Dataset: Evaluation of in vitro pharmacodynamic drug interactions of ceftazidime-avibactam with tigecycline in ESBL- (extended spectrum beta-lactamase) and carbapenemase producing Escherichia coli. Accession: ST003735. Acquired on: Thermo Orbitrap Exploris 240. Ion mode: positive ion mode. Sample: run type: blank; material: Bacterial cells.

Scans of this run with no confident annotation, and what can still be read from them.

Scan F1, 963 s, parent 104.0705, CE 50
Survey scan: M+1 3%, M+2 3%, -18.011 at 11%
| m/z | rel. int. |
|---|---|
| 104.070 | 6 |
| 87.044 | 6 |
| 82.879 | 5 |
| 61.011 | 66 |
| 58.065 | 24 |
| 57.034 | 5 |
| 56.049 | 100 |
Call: Likely formula C4H9NO2 ([M+H]+, ion C4H10NO2+).
Annotated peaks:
  104.070 C4H10NO2+ (precursor)
  87.044 C4H7O2+ (loss of NH3)
  58.065 C3H8N+ (loss of CH2O2)
  57.034 C3H5O+ (loss of CH5NO)
  56.049 C3H6N+ (loss of CH4O2)
Possible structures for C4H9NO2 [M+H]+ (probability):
  0.11 (3-aminooxetan-3-yl)methanol, NC1(CO)COC1
  0.89 not listed

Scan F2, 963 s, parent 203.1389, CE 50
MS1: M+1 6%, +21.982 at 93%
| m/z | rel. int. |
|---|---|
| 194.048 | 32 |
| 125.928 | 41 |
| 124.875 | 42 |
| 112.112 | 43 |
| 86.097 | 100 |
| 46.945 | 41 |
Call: The ion is C9H19N2O3+. This scan alone may not settle the call. Much of the strong signal is not assigned to this ion.

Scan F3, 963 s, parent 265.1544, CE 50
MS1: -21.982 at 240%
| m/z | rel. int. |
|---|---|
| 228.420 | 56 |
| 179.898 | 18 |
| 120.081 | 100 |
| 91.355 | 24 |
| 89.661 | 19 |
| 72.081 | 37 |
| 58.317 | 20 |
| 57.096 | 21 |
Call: Tentative composition C14H21N2O3+. Much of the strong signal is not assigned to this ion.

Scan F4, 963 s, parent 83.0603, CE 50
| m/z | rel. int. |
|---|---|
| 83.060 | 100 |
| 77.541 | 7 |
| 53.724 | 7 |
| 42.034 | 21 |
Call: The ion is C4H7N2+. May be an in-source fragment.
Annotated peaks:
  83.060 C4H7N2+ (precursor)
  42.034 C2H4N+ (loss of C2H3N)

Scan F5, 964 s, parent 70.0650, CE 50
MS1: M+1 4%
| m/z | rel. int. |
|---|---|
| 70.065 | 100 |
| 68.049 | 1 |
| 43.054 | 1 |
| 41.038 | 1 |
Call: The ion is C4H8N+. May be an in-source fragment.
Annotated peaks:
  70.065 C4H8N+ (precursor)
  43.054 C3H7+ (loss of HCN)
  41.038 C3H5+ (loss of CH3N)

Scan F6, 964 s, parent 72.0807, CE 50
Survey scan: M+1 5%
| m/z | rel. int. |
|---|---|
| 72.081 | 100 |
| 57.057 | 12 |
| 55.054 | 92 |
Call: The ion is C4H10N+. May be an in-source fragment.
Annotated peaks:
  72.081 C4H10N+ (precursor)
  55.054 C4H7+ (loss of NH3)

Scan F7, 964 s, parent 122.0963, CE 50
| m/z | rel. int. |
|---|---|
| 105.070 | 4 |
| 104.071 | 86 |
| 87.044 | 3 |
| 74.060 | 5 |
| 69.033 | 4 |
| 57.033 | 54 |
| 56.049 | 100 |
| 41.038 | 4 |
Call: The ion is C8H12N+. The spectrum may be mixed.

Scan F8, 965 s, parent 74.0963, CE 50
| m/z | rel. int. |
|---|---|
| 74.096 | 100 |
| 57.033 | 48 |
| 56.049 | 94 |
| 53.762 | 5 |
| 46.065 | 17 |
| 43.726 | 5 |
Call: Likely formula C4H11N ([M+H]+, ion C4H12N+). The spectrum may be mixed.

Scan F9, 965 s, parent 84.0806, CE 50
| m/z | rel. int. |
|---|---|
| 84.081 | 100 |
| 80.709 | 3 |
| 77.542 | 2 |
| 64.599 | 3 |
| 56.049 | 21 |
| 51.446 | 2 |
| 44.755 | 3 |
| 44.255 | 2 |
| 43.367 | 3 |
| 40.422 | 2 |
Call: The ion is C5H10N+. This scan alone may not settle the call.
Annotated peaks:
  84.081 C5H10N+ (precursor)
  56.049 C3H6N+ (loss of C2H4)

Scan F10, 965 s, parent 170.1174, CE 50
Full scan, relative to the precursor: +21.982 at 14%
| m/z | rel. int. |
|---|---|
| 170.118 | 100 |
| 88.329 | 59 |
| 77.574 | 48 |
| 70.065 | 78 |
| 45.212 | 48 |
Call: The ion is C9H16NO2+. This scan alone may not settle the call.

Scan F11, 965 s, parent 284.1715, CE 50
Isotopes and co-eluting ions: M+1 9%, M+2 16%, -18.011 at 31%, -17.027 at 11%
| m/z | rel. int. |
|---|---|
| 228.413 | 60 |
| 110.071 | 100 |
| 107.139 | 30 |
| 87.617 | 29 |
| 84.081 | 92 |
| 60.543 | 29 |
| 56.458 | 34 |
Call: Tentative composition C12H22N5O3+.
Annotated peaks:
  110.071 C5H8N3+ (loss of C7H14N2O3)
  84.081 C5H10N+
Possible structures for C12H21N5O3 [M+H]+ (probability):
  0.21 Histidinyl-Lysine, NCCCCC(NC(=O)C(N)Cc1c[nH]cn1)C(=O)O
  0.09 lysylhistidine, NCCCCC(N)C(=O)NC(Cc1cnc[nH]1)C(=O)O
  0.70 not listed

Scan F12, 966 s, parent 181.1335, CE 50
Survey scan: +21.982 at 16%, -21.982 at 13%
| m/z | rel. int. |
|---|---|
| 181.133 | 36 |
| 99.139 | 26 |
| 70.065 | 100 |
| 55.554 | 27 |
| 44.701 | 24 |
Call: The ion is C10H17N2O+. This scan alone may not settle the call.
Annotated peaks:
  181.133 C10H17N2O+ (precursor)
  70.065 C4H8N+ (loss of C6H9NO)

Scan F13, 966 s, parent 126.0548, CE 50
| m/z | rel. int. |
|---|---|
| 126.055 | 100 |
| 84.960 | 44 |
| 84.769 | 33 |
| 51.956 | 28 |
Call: The ion is C6H8NO2+. This scan alone may not settle the call. Much of the strong signal is not assigned to this ion. The spectrum may be mixed.

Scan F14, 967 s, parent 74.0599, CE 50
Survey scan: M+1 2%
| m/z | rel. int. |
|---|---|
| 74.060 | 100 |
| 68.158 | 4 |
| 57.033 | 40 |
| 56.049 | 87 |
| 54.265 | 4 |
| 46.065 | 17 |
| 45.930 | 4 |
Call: Likely formula C3H7NO ([M+H]+, ion C3H8NO+).
Annotated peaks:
  74.060 C3H8NO+ (precursor)
  57.033 C3H5O+ (loss of NH3)
  56.049 C3H6N+ (loss of H2O)
  46.065 C2H8N+ (loss of CO)
Possible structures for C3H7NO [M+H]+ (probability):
  0.39 Aminoacetone, CC(=O)CN
  0.09 Propanamide, CCC(N)=O
  0.03 2-aminoprop-2-en-1-ol, C=C(N)CO
  0.49 not listed

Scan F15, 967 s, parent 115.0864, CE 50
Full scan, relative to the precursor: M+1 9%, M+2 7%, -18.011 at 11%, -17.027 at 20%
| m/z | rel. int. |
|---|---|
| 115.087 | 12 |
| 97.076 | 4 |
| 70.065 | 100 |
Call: The ion is C5H11N2O+.
Annotated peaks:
  115.087 C5H11N2O+ (precursor)
  70.065 C4H8N+ (loss of CH3NO)
Possible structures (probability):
  0.27 3-aminopiperidin-2-one, NC1CCCNC1=O as [M+H]+
  0.27 Ornithine, NCCCC(N)C(=O)O as [M+H-H2O]+
  0.07 prolinamide, NC(=O)C1CCCN1 as [M+H]+
  0.39 not listed
